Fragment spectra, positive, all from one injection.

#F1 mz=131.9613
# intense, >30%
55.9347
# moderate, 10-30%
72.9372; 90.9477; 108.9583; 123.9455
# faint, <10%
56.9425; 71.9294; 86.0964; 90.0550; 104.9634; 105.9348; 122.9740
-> Reads as inorganic or metal-containing ion. Estimated probability 0.80. The spectrum may be mixed. RT 5.4 min. Energy setting: 40.

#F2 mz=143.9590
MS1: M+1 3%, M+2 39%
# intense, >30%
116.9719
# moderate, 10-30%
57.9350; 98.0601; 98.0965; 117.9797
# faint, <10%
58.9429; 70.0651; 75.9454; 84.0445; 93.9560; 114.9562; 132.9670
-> Reads as inorganic or metal-containing ion. Estimated probability 0.80. RT 5.4 min. Energy setting: 40.

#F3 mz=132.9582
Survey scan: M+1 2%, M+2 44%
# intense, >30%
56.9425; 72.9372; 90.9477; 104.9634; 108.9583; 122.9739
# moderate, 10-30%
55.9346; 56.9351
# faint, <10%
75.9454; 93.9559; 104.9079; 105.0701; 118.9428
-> Reads as inorganic or metal-containing ion. Estimated probability 0.80. RT 5.4 min. Energy setting: 40.

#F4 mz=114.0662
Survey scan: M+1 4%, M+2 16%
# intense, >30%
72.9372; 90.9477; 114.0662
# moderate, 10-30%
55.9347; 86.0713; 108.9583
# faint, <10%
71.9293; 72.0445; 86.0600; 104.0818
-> Best ion formula, uncertain: C4H8N3O+. The call may need more than this one scan. Some main peaks are unassigned, so the spectrum may be mixed. RT 5.4 min. Energy setting: 40.

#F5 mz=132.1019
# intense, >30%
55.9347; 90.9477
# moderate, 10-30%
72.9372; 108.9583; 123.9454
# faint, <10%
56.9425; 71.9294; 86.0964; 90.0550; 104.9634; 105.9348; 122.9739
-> Composition C6H14NO2+; not identified further. Some main peaks are unassigned, so the spectrum may be mixed. The spectrum may be mixed. RT 5.4 min. Energy setting: 40.

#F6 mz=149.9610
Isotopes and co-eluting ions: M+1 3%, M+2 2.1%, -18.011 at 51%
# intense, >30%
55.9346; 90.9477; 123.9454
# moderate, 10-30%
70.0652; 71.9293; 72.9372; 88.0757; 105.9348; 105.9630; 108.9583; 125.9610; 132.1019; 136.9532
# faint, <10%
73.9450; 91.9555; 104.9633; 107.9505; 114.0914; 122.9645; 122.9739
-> Reads as inorganic or metal-containing ion. Estimated probability 0.80. RT 5.4 min. Energy setting: 40.

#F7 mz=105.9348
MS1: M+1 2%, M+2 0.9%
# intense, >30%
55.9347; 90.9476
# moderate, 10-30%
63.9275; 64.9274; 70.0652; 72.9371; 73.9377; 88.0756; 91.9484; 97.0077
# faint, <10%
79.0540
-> Reads as inorganic or metal-containing ion. Estimated probability 0.80. RT 5.4 min. Energy setting: 40.

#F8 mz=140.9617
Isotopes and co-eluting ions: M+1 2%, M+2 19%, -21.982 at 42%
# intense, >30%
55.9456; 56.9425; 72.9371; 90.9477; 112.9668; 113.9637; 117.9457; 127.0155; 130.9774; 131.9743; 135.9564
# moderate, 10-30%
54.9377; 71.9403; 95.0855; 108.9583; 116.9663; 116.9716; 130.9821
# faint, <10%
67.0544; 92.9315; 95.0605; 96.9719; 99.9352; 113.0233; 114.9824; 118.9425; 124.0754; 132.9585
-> Reads as inorganic or metal-containing ion. Estimated probability 0.80. RT 5.4 min. Energy setting: 40.

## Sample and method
Species: Homo sapiens
Instrument: Thermo Q Exactive HF-X Orbitrap
Material: monocytes (cultured cells)
Treatment: beta-glucan
Method: reversed phase C18, positive mode
Sample: chromatography: Reversed phase; ACQUITY UPLC BEH C18 (100 x 2.1mm,1.7um); sample source: Cultured cells
Title: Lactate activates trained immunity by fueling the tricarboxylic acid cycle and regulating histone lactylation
